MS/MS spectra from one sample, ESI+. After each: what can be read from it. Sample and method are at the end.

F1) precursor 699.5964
Big peaks: m/z 105.0004 [C3H5O2S+]
Small peaks: m/z 97.1011 [C7H13+]; 111.1168 [C8H15+]; 123.0111; 177.0220; 429.3037 [C24H45O4S+]
Interpretation: Ion formula probably C42H83O5S+. Confidence 0.58. Observed at 66.0 min.
Structure candidates for C42H82O5S [M+H]+, most likely first: octadecyl 3-(3-octadecoxy-3-oxopropyl)sulfinylpropanoate, CCCCCCCCCCCCCCCCCCOC(=O)CCS(=O)CCC(=O)OCCCCCCCCCCCCCCCCCC 0.23; CC(C)CCCCCCCCCCCCCCCOC(=O)CC[S+]([O-])CCC(=O)OCCCCCCCCCCCCCCCC(C)C (in silico) 0.03; other 0.74

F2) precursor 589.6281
Big peaks: m/z 95.0854 [C7H11+]; 97.1010 [C7H13+]; 109.1012 [C8H13+]; 111.1168 [C8H15+]; 123.1170 [C9H15+]; 589.6310 [C41H81O+ (precursor)]
Mid-size peaks: m/z 99.0803 [C6H11O+]; 125.1327 [C9H17+]; 137.1327 [C10H17+]; 141.1279 [C9H17O+]; 151.1482 [C11H19+]; 165.1643 [C12H21+]; 179.1796 [C13H23+]; 193.1960 [C14H25+]; 543.5858 [C39H75+]; 571.5803
Small peaks: m/z 211.2067 [C14H27O+]; 249.2596
Interpretation: Ion formula probably C41H81O+. Confidence 0.52. Observed at 69.3 min.

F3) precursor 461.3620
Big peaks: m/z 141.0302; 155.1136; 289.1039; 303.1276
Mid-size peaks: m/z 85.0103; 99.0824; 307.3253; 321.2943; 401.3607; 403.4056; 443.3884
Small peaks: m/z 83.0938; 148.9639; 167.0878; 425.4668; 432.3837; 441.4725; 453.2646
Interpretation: Ion formula probably C29H49O4+. A better scan would help confirm this. Some main peaks are unassigned, so the spectrum may be mixed. Observed at 69.4 min.

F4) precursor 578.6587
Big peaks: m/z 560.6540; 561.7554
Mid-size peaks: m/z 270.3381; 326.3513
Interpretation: Reads as inorganic or metal-containing ion. Confidence 0.65. Observed at 69.4 min.

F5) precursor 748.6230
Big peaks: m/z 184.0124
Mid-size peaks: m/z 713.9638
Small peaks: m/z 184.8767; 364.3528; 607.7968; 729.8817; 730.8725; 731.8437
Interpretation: Ion formula probably C42H87NO7P+. A better scan would help confirm this. Observed at 70.5 min.

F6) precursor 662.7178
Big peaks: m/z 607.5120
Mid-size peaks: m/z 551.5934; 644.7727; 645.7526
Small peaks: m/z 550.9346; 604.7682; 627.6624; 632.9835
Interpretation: Reads as inorganic or metal-containing ion. Confidence 0.65. Observed at 71.3 min.

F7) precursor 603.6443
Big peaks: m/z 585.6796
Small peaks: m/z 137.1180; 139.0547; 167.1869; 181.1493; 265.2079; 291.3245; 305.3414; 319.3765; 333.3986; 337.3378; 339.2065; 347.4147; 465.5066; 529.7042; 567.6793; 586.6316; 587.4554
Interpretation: Composition C42H83O+; not identified further. A better scan would help confirm this. Some main peaks are unassigned, so the spectrum may be mixed. Observed at 73.2 min.

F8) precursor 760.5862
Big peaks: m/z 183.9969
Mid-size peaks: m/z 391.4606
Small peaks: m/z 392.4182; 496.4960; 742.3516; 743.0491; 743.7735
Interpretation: Ion formula probably C42H83NO8P+. A better scan would help confirm this. Some main peaks are unassigned, so the spectrum may be mixed. Observed at 77.2 min.

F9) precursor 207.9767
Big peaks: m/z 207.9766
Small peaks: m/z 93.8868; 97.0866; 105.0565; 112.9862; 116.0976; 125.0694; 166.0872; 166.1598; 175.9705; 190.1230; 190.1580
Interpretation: Formula: undetermined. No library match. Observed at 81.1 min.

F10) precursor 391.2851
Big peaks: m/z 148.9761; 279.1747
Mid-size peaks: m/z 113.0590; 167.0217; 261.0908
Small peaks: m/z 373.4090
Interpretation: Ion formula probably C24H39O4+. Some main peaks are unassigned, so the spectrum may be mixed. Observed at 88.7 min.

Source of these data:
Source: Homo sapiens
Instrument: LTQ Orbitrap Velos
Sample: method: lipidomics LC-MS/MS, positive mode, HSS T3, LTQ Orbitrap Velos; treatment: mock infection (no virus); time: 24 h; material: primary lung fibroblasts
Title: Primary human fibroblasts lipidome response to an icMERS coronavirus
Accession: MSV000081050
